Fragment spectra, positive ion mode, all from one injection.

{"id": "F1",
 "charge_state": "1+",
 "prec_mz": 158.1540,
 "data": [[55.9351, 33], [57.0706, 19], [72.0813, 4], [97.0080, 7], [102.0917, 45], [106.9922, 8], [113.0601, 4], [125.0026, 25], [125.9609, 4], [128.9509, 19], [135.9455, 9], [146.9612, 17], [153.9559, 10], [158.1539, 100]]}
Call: Ion C9H20NO+, likely [M+H]+ of C9H19NO; structure open. It comes off at 7.4 min.

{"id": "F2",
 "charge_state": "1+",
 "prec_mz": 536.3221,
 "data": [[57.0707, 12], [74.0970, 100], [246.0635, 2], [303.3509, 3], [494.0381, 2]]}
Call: Tentative formulas, best first: C29H46NO8+ 0.29. Small ions: 74.0970 C4H12N+. It comes off at 7.4 min.

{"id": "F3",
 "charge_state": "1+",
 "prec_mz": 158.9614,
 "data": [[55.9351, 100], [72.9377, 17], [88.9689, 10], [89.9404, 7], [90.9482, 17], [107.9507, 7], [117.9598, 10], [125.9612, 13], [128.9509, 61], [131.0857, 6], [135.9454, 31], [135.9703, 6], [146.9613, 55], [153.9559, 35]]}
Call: Reads as inorganic or metal-containing ion. It comes off at 7.4 min.

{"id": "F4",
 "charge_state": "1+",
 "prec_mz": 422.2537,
 "data": [[57.0705, 10, "C4H9+"], [74.0971, 100, "C4H12N+"], [217.8033, 14], [227.0181, 2], [303.3407, 3]]}
Call: Ion formula C23H36NO6+; adduct and structure open. A better scan would help confirm this. It comes off at 7.4 min.

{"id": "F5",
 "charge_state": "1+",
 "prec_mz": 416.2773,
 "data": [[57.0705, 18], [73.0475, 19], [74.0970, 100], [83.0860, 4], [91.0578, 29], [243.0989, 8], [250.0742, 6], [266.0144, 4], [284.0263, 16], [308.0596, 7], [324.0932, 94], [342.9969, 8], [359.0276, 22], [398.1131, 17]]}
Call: Small ions: 74.0970 C4H12N+, 57.0705 C4H9+. It comes off at 7.4 min.

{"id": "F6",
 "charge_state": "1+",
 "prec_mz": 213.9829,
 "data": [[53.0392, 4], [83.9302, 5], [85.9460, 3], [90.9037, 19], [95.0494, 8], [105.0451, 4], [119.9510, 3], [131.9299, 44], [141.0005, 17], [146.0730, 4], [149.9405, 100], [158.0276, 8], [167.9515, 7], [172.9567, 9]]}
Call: Reads as inorganic or metal-containing ion. A better scan would help confirm this. It comes off at 7.4 min.

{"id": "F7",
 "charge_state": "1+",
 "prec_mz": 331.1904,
 "data": [[59.0498, 11, "C3H7O+"], [145.0643, 11, "C10H9O+"], [157.1011, 19, "C12H13+"], [171.0806, 11, "C12H11O+"], [197.1317, 14], [203.1064, 100, "C13H15O2+"], [215.1062, 12, "C14H15O2+"], [219.2231, 20], [227.1420, 12], [267.1738, 15], [271.1693, 13, "C18H23O2+"], [285.1834, 18], [313.1791, 19], [331.1895, 63, "C20H27O4+ precursor"]]}
Call: [M+H]+ of C20H26O4; best candidate, uncertain: 15-Hydroxy-7-oxodehydroabietic acid, CC(C)(O)c1ccc2c(c1)C(=O)CC1C(C)(C(=O)O)CCCC21C. It comes off at 7.4 min.
Structure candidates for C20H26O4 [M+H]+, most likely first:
- 15-Hydroxy-7-oxodehydroabietic acid, CC(C)(O)c1ccc2c(c1)C(=O)CC1C(C)(C(=O)O)CCCC21C 61%
- other 39%

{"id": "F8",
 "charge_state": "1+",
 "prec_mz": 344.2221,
 "data": [[55.0552, 7, "C4H7+"], [57.0708, 9, "C4H9+"], [74.0970, 85, "C4H12N+"], [98.0603, 29, "C5H8NO+"], [123.0814, 9, "C8H11O+"], [143.0859, 8, "C11H11+"], [157.1014, 15, "C12H13+"], [159.1171, 8, "C12H15+"], [185.0959, 100, "C13H13O+"], [202.1220, 23], [217.9234, 24], [273.1645, 13, "C21H21+"], [291.1754, 8, "C21H23O+"], [344.2220, 40, "C21H30NO3+ precursor"]]}
Call: Best ion formula, uncertain: C21H30NO3+. It comes off at 7.4 min.

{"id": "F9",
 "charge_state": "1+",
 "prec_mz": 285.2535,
 "data": [[71.0861, 9, "C5H11+"], [85.0653, 6, "C5H9O+"], [88.1125, 22, "C5H14N+"], [169.1009, 3], [170.1539, 91, "C10H20NO+"], [183.1160, 3], [197.1324, 3], [197.1652, 6, "C11H21N2O+"], [198.1488, 100, "C11H20NO2+"], [218.0399, 8], [225.1274, 3], [239.1417, 4], [240.2322, 14, "C15H30NO+"], [285.2532, 6, "C16H33N2O2+ precursor"]]}
Call: Tentatively N,N'-dipentylhexanediamide, CCCCCNC(=O)CCCCC(=O)NCCCCC or a related isomer (C16H32N2O2, [M+H]+). Likely class: Fatty Acyls. It comes off at 7.5 min.
Structure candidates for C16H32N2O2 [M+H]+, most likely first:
- N,N'-dipentylhexanediamide, CCCCCNC(=O)CCCCC(=O)NCCCCC 41%
- other 59%

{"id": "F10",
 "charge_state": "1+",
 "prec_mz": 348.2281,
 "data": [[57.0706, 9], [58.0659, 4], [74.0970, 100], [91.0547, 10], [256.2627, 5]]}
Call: Tentative formulas, best first: C19H30N3O3+ 0.69. Top candidate: [M+H]+ of C19H29N3O3. Under C19H30N3O3+: fragment formulas: 91.0547 C7H7+, 74.0970 C4H12N+, 57.0706 C4H9+. It comes off at 7.5 min.

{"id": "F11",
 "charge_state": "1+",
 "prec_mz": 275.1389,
 "data": [[58.0658, 8, "C3H8N+"], [69.0340, 5, "C4H5O+"], [86.0606, 14, "C4H8NO+"], [105.0339, 100, "C7H5O+"], [125.1073, 5, "C7H13N2+"], [131.0854, 4, "C10H11+"], [145.1011, 4, "C11H13+"], [153.1022, 8, "C8H13N2O+"], [159.1167, 5, "C12H15+"], [169.1011, 4, "C13H13+"], [173.0960, 4, "C12H13O+"], [187.1114, 4, "C13H15O+"], [229.1225, 5], [257.1172, 5]]}
Call: Ion C15H19N2O3+, likely [M+H]+ of C15H18N2O3; structure open. This ion alone may not settle the call. It comes off at 7.5 min.

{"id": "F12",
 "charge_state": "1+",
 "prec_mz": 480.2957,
 "data": [[57.0706, 13, "C4H9+"], [74.0970, 100, "C4H12N+"], [303.3266, 3]]}
Call: Best ion formula, uncertain: C26H42NO7+. This ion alone may not settle the call. It comes off at 7.5 min.

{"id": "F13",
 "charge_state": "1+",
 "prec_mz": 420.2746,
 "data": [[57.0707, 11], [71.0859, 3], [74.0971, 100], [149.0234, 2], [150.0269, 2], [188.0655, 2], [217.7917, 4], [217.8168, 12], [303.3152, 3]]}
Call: Tentative formulas, best first: C24H38NO5+ 0.66. Under C24H38NO5+: fragments: 74.0971 C4H12N+, 57.0707 C4H9+. It comes off at 7.6 min.

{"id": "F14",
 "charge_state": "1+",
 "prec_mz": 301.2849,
 "data": [[57.0706, 9, "C4H9+"], [74.0970, 100, "C4H12N+"], [145.1008, 8, "C11H13+"], [149.9405, 11], [157.1014, 10], [159.1174, 7, "C12H15+"], [171.1173, 8], [213.1274, 11], [218.8784, 14], [227.1441, 9], [241.1219, 9], [255.1376, 12], [255.1733, 8], [283.1686, 11]]}
Call: Best ion formula, uncertain: C17H37N2O2+. A better scan would help confirm this. It comes off at 7.6 min.

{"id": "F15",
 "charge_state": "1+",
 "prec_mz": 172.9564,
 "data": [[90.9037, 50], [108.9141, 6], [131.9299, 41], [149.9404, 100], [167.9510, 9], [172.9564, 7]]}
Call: Reads as inorganic or metal-containing ion. It comes off at 7.6 min.

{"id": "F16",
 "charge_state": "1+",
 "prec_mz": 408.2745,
 "data": [[50.9622, 2], [57.0705, 10, "C4H9+"], [74.0970, 100, "C4H12N+"], [106.0580, 2], [167.9565, 2], [215.0782, 3], [219.1710, 12]]}
Call: Ion formula C23H38NO5+; adduct and structure open. A better scan would help confirm this. It comes off at 7.6 min.
Structure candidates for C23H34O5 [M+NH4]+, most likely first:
- Mevastatin, CCC(C)C(=O)OC1CCC=C2C=CC(C)C(CCC3CC(O)CC(=O)O3)C21 25%
- other 75%

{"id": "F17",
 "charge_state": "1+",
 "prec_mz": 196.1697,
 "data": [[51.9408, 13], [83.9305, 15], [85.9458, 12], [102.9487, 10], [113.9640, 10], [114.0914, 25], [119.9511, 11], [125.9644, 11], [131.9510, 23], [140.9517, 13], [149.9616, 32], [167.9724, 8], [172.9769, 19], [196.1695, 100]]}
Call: Ion C12H22NO+, likely [M+H]+ of C12H21NO; structure open. Some main peaks are unassigned, so the spectrum may be mixed. It comes off at 7.6 min.

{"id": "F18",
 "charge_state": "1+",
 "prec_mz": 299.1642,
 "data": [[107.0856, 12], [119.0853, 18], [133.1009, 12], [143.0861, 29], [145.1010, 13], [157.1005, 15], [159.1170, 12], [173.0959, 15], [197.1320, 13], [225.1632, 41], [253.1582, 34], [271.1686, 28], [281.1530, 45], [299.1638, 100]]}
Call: Ion formula C19H23O3+; adduct and structure open. It comes off at 7.6 min.

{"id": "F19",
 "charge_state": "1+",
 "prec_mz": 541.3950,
 "data": [[57.0341, 8, "C3H5O+"], [59.0499, 100, "C3H7O+"], [74.0971, 13], [75.1002, 2], [117.0914, 14, "C6H13O2+"], [303.3268, 3]]}
Call: Likely PPG (9), CC(O)COC(C)COC(C)COC(C)COC(C)COC(C)COC(C)COC(C)COC(C)CO (C27H56O10, [M+H]+). Likely class: Organooxygen compounds. It comes off at 7.6 min.
Structure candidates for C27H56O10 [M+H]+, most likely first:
- PPG (9), CC(O)COC(C)COC(C)COC(C)COC(C)COC(C)COC(C)COC(C)COC(C)CO 72%
- other 28%

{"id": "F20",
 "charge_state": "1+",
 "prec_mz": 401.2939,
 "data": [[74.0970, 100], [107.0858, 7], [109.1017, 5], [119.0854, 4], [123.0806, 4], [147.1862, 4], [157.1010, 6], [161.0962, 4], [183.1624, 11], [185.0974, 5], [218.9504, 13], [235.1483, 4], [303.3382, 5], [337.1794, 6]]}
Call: Small ions: 107.0858 C8H11+, 74.0970 C4H12N+. It comes off at 7.6 min.

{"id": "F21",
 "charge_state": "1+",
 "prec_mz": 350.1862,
 "data": [[74.0970, 17, "C4H12N+"], [153.0694, 3], [181.0647, 100, "C13H9O+"], [217.9442, 11], [238.1228, 7, "C16H16NO+"], [266.1156, 2], [303.3365, 3]]}
Call: Best ion formula, uncertain: C21H24N3O2+. It comes off at 7.7 min.

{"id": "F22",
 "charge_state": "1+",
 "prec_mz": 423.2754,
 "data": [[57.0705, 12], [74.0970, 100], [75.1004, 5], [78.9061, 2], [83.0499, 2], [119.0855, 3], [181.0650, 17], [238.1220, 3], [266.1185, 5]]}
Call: Tentative formulas, best first: C25H35N4O2+ 0.84. Top candidate: [M+H]+ of C25H34N4O2. Under C25H35N4O2+: peaks explained: 266.1185 C17H16NO2+, 181.0650 C13H9O+, 74.0970 C4H12N+, 57.0705 C4H9+. It comes off at 7.7 min.

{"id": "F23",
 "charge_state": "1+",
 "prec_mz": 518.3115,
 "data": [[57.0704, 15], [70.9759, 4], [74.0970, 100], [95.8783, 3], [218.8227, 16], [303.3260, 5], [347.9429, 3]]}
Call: Tentative formulas, best first: C29H44NO7+ 0.42. Small ions: 74.0970 C4H12N+, 57.0704 C4H9+. It comes off at 7.7 min.

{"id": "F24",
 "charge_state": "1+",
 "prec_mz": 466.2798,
 "data": [[57.0706, 12, "C4H9+"], [74.0971, 100, "C4H12N+"], [115.9791, 4], [140.0168, 15], [229.9572, 7], [247.9679, 15], [261.9830, 6], [286.0172, 5], [304.0308, 4], [370.9577, 5], [386.9752, 4], [388.9694, 3], [425.0286, 14], [443.0389, 25]]}
Call: Best ion formula, uncertain: C25H40NO7+. This ion alone may not settle the call. It comes off at 7.7 min.

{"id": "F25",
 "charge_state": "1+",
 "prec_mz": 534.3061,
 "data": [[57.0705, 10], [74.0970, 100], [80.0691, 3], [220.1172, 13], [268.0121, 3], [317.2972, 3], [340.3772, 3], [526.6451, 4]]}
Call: Small ions: 74.0970 C4H12N+, 57.0705 C4H9+. It comes off at 7.7 min.

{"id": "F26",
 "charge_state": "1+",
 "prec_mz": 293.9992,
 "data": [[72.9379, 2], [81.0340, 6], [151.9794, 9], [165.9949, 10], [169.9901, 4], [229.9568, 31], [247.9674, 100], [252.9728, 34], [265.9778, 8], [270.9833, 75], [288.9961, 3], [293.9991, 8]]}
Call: Reads as inorganic or metal-containing ion. It comes off at 7.7 min.

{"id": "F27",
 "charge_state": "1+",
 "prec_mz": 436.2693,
 "data": [[55.0551, 3], [57.0705, 13, "C4H9+"], [74.0970, 100, "C4H12N+"], [175.9233, 3], [218.7569, 12]]}
Call: Best ion formula, uncertain: C24H38NO6+. A better scan would help confirm this. It comes off at 7.8 min.

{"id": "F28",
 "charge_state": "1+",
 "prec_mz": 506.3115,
 "data": [[57.0706, 11, "C4H9+"], [74.0971, 100, "C4H12N+"], [303.3198, 2]]}
Call: Best ion formula, uncertain: C28H44NO7+. A better scan would help confirm this. It comes off at 7.8 min.

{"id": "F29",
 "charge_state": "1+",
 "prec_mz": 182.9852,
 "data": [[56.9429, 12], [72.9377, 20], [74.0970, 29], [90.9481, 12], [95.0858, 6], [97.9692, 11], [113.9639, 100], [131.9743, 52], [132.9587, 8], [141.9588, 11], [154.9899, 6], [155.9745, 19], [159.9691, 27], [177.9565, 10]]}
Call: Reads as inorganic or metal-containing ion. It comes off at 7.8 min.

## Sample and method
Source given for the study: environmental samples
Mass spectrometer: Q Exactive
Preparation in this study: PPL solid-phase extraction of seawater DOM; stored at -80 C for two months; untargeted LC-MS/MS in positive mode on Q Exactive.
Method: LC-MS/MS positive mode, Q Exactive
Material: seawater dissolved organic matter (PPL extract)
Setting: shipboard incubation experiment
Project: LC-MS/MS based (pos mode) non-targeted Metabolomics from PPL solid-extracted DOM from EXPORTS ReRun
Tags: dom, EXPORTS, Marine Metabolomics
MassIVE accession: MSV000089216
